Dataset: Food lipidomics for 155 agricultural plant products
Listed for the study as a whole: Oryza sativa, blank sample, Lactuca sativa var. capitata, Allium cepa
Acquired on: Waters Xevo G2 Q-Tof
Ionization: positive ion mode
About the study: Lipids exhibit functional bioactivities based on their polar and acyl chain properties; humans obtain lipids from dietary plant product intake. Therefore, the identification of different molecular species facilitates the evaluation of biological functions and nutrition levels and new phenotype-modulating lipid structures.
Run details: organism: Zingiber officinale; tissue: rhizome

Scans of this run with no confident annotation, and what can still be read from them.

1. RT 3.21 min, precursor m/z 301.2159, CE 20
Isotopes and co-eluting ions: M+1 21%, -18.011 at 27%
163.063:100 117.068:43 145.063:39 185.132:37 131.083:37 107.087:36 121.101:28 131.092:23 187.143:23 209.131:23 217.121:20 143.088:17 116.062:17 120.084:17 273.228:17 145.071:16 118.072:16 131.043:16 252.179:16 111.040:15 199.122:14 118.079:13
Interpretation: Tentative composition C20H29O2+. This scan alone may not settle the call. Some main peaks are unassigned, so the spectrum may be mixed.

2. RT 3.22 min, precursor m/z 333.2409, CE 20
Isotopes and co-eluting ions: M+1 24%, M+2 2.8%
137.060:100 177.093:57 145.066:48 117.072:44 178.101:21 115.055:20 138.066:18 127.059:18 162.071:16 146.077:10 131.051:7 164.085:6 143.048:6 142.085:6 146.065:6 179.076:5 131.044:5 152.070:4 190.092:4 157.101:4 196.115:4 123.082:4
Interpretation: Composition C21H33O3+; not identified further. This scan alone may not settle the call. Some main peaks are unassigned, so the spectrum may be mixed.

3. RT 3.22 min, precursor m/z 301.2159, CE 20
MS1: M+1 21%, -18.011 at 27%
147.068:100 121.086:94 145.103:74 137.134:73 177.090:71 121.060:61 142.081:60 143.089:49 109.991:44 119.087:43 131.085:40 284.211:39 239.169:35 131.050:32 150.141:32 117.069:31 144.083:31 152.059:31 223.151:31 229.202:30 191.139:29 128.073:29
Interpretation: Tentative composition C20H29O2+. Some main peaks are unassigned, so the spectrum may be mixed.

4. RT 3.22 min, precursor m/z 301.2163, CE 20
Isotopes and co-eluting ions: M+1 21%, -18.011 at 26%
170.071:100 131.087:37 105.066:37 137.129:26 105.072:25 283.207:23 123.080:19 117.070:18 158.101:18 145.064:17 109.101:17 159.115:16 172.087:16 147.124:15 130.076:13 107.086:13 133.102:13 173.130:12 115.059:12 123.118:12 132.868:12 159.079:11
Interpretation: Tentative composition C20H29O2+. Some main peaks are unassigned, so the spectrum may be mixed.

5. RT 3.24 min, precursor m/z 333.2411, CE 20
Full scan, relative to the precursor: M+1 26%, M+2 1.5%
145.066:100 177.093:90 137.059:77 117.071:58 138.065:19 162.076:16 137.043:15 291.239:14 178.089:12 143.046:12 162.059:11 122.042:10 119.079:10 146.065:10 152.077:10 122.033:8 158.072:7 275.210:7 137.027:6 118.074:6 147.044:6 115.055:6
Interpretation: Likely formula C21H32O3 ([M+H]+, ion C21H33O3+). This scan alone may not settle the call.
Fragment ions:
m/z 177.093 C11H13O2+
m/z 147.044 C9H7O2+
m/z 145.066 C10H9O+
m/z 137.059 C8H9O2+
m/z 117.071 C9H9+
m/z 115.055 C9H7+

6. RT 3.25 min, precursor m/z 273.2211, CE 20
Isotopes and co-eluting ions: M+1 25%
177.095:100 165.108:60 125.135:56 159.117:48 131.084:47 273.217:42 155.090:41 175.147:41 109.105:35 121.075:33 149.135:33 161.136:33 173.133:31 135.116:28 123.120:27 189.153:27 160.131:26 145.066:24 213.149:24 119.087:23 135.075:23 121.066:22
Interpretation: Tentative composition C19H29O+. This spectrum alone may not be enough to confirm it. Some main peaks are unassigned, so the spectrum may be mixed.

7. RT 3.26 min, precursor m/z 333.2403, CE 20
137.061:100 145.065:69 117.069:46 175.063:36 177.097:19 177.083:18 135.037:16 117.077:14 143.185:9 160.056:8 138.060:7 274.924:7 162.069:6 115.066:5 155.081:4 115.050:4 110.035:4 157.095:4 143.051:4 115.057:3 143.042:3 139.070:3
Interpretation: Likely formula C21H32O3 ([M+H]+, ion C21H33O3+). Likely class: Phenols.
Fragment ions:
m/z 145.065 C10H9O+
m/z 137.061 C8H9O2+
m/z 117.069 C9H9+
Candidates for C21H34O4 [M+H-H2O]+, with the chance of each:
10-Gingerol, CCCCCCCCCC(O)CC(=O)CCc1ccc(O)c(OC)c1 0.11
none of these 0.89

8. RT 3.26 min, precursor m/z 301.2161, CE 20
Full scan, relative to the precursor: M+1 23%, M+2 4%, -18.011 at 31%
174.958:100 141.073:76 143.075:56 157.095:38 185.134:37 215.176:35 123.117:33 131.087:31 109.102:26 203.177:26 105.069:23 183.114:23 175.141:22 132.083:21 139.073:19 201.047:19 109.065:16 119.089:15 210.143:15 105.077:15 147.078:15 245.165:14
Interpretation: Tentative composition C20H29O2+. This scan alone may not settle the call. Some main peaks are unassigned, so the spectrum may be mixed.
